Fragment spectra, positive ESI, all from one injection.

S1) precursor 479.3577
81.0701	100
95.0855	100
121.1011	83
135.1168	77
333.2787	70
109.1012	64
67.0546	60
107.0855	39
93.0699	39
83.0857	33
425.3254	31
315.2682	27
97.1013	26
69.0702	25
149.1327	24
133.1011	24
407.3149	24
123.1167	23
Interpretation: Formula candidates: C25H51O8+, score 0.88. If right, neutral C25H50O8, [M+H]+. Losses from the precursor: 3 H2O to 425.3254. Fragments with one fitting formula: 109.1012 C8H13+, 107.0855 C8H11+, 97.1013 C7H13+, 95.0855 C7H11+, 93.0699 C7H9+, 83.0857 C6H11+, 81.0701 C6H9+, 67.0546 C5H7+. Eluted at 4.8 min.

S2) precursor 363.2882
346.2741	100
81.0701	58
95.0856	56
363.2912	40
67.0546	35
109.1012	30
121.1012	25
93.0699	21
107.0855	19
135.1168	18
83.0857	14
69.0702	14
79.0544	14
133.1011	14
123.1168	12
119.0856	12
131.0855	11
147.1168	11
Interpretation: Composition C23H39O3+; not identified further. Eluted at 4.8 min.

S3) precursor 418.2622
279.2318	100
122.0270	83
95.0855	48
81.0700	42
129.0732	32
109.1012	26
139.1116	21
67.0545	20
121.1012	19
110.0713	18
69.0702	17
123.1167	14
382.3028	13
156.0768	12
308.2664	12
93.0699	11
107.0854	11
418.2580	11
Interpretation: Ion C21H40NO5S+, likely [M+H]+ of C21H39NO5S; structure open. Eluted at 4.8 min.
Candidates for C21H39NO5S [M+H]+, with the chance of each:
CCCCCCCC(CC(=O)CCCCCCCC(=O)O)SCC(N)C(=O)O (in silico) 12%
CCCCCCCCCCCCC=CC(SCC(N)C(=O)O)C(O)CC(=O)O 4%
other 84%

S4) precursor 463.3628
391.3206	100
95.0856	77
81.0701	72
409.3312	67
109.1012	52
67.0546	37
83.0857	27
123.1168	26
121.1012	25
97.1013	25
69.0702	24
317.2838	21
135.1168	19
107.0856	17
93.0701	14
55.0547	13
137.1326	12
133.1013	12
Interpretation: Fragment formulas: 409.3312 C25H45O4+, 391.3206 C25H43O3+, 95.0856 C7H11+, 81.0701 C6H9+. Tentatively the lipid MG 22:0;O3 (C25H50O7, [M+H]+). Eluted at 4.8 min.

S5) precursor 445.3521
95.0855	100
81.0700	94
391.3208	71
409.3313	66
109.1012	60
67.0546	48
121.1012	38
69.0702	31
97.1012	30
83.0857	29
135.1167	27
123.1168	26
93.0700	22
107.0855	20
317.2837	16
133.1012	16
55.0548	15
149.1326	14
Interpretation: Ion C25H49O6+, likely [M+H]+ of C25H48O6; structure open. Eluted at 4.8 min.

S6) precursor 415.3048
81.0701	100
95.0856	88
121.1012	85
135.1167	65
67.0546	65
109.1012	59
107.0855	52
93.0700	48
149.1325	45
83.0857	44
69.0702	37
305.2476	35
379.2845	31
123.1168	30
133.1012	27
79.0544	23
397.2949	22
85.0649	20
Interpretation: Losses from the precursor: H2O to 397.2949, 2 H2O to 379.2845. Fragments with one fitting formula: 149.1325 C11H17+, 109.1012 C8H13+, 107.0855 C8H11+, 95.0856 C7H11+, 93.0700 C7H9+, 83.0857 C6H11+, 81.0701 C6H9+, 67.0546 C5H7+. Eluted at 4.9 min.

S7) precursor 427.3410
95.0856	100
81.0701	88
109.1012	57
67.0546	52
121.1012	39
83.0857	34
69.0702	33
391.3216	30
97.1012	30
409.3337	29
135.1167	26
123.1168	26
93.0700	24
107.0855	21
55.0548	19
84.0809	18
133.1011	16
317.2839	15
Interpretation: Fragments with one fitting formula: 109.1012 C8H13+, 97.1012 C7H13+, 95.0856 C7H11+, 93.0700 C7H9+, 83.0857 C6H11+, 81.0701 C6H9+, 69.0702 C5H9+, 67.0546 C5H7+. Eluted at 4.9 min.

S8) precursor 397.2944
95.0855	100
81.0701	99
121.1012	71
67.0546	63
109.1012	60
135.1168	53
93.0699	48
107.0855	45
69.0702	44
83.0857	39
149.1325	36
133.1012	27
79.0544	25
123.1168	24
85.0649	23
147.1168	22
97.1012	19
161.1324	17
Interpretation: Ion formula probably C23H41O5+. Eluted at 4.9 min.

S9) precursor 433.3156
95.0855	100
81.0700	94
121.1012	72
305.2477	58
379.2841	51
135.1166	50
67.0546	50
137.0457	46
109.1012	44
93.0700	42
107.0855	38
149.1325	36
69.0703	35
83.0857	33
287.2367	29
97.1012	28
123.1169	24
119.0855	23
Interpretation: Ion C23H45O7+, likely [M+H]+ of C23H44O7; structure open. Eluted at 4.9 min.

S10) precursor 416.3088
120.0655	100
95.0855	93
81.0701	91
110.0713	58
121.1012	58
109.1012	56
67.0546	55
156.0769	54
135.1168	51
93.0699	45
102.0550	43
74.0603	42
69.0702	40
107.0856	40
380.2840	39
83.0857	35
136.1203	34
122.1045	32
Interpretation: Composition C23H43O6+; not identified further. The selected precursor is its M+1 isotope peak. Eluted at 4.9 min.

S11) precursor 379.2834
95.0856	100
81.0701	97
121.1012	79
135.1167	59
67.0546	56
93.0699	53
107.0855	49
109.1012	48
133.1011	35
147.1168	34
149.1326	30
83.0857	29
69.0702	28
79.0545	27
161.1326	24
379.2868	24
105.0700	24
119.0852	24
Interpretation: Ion formula probably C23H39O4+. Eluted at 4.9 min.

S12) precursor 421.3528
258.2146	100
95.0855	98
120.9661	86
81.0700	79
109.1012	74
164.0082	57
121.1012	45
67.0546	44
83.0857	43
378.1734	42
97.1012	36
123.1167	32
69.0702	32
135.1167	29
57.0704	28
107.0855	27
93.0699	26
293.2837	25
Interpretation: Fragments with one fitting formula: 109.1012 C8H13+, 97.1012 C7H13+, 95.0855 C7H11+, 83.0857 C6H11+, 81.0700 C6H9+, 69.0702 C5H9+, 67.0546 C5H7+, 57.0704 C4H9+. Eluted at 4.9 min.

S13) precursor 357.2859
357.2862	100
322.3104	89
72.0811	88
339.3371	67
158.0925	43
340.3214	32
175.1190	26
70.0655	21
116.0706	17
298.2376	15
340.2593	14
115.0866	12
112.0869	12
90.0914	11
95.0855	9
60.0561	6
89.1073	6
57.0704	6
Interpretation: Composition C18H37N4O3+; not identified further. Class: Carboxylic acids and derivatives. Eluted at 4.9 min.

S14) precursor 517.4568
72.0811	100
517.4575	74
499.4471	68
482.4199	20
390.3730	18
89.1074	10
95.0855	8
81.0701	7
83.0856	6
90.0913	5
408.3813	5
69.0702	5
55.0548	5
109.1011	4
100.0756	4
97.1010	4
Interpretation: Formula candidates: C29H61N2O5+, score 0.80. If right, neutral C29H60N2O5, [M+H]+. Losses from the precursor: H2O to 499.4471, H2O + NH3 to 482.4199. Fragments with one fitting formula: 95.0855 C7H11+, 90.0913 C4H12NO+, 89.1074 C4H13N2+, 83.0856 C6H11+, 81.0701 C6H9+, 72.0811 C4H10N+, 69.0702 C5H9+. Eluted at 4.9 min.

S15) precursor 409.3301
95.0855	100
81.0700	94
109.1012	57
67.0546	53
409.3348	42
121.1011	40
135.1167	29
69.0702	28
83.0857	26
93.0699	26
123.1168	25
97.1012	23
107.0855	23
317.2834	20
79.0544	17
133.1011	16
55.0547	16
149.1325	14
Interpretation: Fragments with one fitting formula: 109.1012 C8H13+, 97.1012 C7H13+, 95.0855 C7H11+, 93.0699 C7H9+, 83.0857 C6H11+, 81.0700 C6H9+, 69.0702 C5H9+, 67.0546 C5H7+. Eluted at 4.9 min.

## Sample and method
Source given for the study: environmental samples
Mass spectrometer: Q Exactive
Run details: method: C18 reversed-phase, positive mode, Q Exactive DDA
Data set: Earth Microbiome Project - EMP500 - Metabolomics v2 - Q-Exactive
